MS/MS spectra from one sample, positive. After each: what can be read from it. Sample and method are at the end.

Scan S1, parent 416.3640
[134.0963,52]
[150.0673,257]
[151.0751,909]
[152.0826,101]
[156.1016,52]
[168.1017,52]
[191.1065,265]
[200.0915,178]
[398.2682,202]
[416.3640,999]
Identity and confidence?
Fragments with one fitting formula: 156.1016 C8H14NO2+, 151.0751 C9H11O2+, 134.0963 C9H12N+. Retention 10.3 min.

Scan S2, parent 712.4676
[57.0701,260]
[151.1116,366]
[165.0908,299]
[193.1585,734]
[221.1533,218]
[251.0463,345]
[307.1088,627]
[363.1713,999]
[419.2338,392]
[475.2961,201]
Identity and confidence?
Fragments with one fitting formula: 151.1116 C10H15O+, 57.0701 C4H9+. Formula candidates: C42H67NO6P+ (score 0.14, explains 98%). Retention 10.3 min.

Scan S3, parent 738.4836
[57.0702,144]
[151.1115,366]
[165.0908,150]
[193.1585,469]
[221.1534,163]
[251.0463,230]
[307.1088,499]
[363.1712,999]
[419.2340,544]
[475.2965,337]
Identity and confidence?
Fragments with one fitting formula: 151.1115 C10H15O+, 57.0702 C4H9+. Retention 10.3 min.

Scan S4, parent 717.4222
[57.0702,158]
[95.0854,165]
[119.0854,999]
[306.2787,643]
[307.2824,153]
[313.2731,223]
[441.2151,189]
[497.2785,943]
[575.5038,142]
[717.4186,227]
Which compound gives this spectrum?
Fragments with one fitting formula: 119.0854 C9H11+, 95.0854 C7H11+, 57.0702 C4H9+. Retention 10.3 min.

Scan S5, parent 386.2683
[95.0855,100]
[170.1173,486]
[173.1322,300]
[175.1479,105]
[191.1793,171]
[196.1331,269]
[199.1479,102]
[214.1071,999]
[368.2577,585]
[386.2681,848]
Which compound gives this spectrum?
C24H36NO3+; most likely C24H35NO3 as [M+H]+. No structure assigned. Retention 10.3 min.
Peak formulas, by exact mass: 386.2681 C24H36NO3+ precursor; 368.2577 C24H34NO2+ loss of H2O; 199.1479 C15H19+; 196.1331 C11H18NO2+; 191.1793 C14H23+; 175.1479 C13H19+; 173.1322 C13H17+; 170.1173 C9H16NO2+; 95.0855 C7H11+

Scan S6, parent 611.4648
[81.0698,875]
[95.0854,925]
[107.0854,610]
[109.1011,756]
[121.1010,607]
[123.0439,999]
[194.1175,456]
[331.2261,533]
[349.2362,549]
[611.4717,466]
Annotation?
Fragments with one fitting formula: 123.0439 C7H7O2+, 121.1010 C9H13+, 109.1011 C8H13+, 107.0854 C8H11+, 95.0854 C7H11+, 81.0698 C6H9+. Retention 10.4 min.

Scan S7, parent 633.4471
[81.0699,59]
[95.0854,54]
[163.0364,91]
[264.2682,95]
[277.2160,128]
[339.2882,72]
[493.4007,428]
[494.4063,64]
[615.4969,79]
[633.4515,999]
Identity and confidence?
C39H62NaO5+; most likely C39H62O5 as [M+Na]+. No structure assigned. A better scan would help confirm this. Retention 10.4 min.
Peak formulas, by exact mass: 633.4515 C39H62NaO5+ precursor; 493.4007 C32H54NaO2+; 339.2882 C21H39O3+; 277.2160 C18H29O2+; 163.0364 C7H8NaO3+; 95.0854 C7H11+; 81.0699 C6H9+

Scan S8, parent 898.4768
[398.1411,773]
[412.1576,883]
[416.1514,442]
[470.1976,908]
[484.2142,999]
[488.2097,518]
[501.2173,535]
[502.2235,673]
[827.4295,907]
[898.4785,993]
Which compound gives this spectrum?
Unknown. Retention 10.4 min.

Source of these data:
Species: Alternaria
MS platform: Q Exactive
Sample: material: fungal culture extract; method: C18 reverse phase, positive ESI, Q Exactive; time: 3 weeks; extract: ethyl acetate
Title: Chemical and Genetic Fungal Diversity
